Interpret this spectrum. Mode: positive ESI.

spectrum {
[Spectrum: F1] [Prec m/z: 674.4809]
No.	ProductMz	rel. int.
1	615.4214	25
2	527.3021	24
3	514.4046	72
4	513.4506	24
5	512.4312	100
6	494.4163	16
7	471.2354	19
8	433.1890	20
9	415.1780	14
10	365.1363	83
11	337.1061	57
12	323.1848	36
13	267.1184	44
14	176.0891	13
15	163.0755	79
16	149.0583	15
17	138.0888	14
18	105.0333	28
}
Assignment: Best ion formula, uncertain: C36H68NO10+. A better scan would help confirm this. Eluted at 507 s.

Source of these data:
Source: Homo sapiens
Mass spectrometer: maXis
Study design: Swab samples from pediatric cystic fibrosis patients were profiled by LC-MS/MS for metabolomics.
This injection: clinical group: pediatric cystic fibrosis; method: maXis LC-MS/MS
Project: Pediatric CF samples
Repository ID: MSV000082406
